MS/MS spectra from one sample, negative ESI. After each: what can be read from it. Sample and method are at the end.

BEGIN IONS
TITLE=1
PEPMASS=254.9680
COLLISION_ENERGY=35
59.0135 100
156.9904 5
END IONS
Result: Likely salt cluster ion: C6H9O6K2-. Retention 421 s.

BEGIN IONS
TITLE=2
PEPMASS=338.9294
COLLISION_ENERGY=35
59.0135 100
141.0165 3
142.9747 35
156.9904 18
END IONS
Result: Likely salt cluster ion: C5H10O10PK2-. Retention 421 s.

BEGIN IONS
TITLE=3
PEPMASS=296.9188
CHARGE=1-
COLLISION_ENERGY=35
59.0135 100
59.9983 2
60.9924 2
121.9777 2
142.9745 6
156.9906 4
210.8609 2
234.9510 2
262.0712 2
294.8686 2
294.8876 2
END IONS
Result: Likely salt cluster ion: C3H8O9PK2-. The spectrum may be mixed. Retention 421 s.

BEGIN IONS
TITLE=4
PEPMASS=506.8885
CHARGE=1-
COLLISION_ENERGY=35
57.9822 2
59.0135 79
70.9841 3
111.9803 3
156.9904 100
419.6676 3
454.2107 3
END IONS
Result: Likely salt cluster ion: C4H10O17P2Na5-. This scan alone may not settle the call. Retention 422 s.

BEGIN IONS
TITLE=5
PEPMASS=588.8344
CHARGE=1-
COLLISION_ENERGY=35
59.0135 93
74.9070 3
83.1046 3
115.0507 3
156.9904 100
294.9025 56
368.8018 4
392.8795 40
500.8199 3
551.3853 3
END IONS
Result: Likely salt cluster ion: C8H7O14ClF3Na4K2-. Retention 423 s.

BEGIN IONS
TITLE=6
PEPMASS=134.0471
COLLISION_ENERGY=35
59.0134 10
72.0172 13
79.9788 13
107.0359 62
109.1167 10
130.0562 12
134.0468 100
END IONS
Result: Tentative composition C5H4N5-. Retention 423 s.
Assigned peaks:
107.0359: C4H3N4-
134.0468: C5H4N5- (precursor)

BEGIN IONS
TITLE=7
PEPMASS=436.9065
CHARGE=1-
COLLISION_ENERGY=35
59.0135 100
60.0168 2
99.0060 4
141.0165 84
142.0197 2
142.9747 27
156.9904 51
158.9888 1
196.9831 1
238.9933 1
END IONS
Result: Likely salt cluster ion: C5H7O14PNa5-. Retention 424 s.

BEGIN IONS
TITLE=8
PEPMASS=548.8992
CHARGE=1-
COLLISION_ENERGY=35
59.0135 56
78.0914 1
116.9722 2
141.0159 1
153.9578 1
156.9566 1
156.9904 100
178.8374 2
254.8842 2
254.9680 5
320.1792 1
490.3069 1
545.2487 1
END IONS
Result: Likely salt cluster ion: C6H12O18P2Na5-. Retention 424 s.

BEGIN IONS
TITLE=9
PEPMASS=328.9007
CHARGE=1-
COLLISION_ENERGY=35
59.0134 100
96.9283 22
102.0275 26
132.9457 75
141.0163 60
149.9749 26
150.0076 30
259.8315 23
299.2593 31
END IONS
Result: Likely salt cluster ion: C4H9O8ClPK2-. This scan alone may not settle the call. Retention 425 s.

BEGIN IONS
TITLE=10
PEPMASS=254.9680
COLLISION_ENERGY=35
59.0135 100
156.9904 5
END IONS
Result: Likely salt cluster ion: C6H9O6K2-. Retention 426 s.

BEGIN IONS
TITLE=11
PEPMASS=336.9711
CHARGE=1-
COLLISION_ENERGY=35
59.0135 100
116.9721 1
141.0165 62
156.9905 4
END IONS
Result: Likely salt cluster ion: C8H12O8NaK2-. Retention 426 s.

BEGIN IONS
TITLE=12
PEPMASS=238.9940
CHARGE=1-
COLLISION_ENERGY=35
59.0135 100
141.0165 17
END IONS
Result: Likely salt cluster ion: C4H9O8PNa-. Retention 426 s.

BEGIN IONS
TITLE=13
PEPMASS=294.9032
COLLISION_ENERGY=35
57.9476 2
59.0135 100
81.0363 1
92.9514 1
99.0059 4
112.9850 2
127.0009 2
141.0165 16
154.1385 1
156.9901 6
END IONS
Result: Likely salt cluster ion: C4H6O8ClK2-. The spectrum may be mixed. Retention 426 s.

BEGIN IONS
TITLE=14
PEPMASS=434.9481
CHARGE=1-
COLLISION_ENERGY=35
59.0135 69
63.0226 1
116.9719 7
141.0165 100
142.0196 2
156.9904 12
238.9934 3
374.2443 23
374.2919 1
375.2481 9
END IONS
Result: Likely salt cluster ion: C8H15O12PNaK2-. Retention 426 s.

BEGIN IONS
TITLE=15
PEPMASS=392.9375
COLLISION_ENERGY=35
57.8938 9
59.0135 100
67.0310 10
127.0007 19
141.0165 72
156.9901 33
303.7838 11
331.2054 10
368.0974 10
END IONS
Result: Likely salt cluster ion: C6H13O11PNaK2-. Retention 426 s.

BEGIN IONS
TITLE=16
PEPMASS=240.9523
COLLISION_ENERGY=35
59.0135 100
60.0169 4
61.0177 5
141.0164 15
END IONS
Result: Likely salt cluster ion: C5H7O6K2-. The spectrum may be mixed. Retention 427 s.

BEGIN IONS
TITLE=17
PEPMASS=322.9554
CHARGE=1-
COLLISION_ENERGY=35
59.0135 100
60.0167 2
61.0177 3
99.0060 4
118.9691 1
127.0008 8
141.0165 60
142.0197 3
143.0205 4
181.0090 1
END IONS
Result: Likely salt cluster ion: C5H10O10PNaK-. Retention 427 s.

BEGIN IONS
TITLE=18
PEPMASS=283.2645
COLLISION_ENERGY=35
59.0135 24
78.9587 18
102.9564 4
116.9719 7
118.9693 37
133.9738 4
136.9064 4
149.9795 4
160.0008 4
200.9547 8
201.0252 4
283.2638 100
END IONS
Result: Composition C18H35O2-; not identified further. This scan alone may not settle the call. Retention 427 s.

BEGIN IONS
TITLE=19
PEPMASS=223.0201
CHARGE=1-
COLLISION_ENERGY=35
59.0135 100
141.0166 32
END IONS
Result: Likely salt cluster ion: C6H9O6Na2-. Retention 427 s.

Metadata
Source: Vibrio cholerae
Mass spectrometer: Thermo Fusion Orbitrap
Study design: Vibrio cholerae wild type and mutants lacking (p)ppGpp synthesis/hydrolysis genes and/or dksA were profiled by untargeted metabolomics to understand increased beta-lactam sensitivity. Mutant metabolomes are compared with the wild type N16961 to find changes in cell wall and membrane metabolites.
Strain: N16961 background
Method: hilic neg
Material: bacterial cells
Sample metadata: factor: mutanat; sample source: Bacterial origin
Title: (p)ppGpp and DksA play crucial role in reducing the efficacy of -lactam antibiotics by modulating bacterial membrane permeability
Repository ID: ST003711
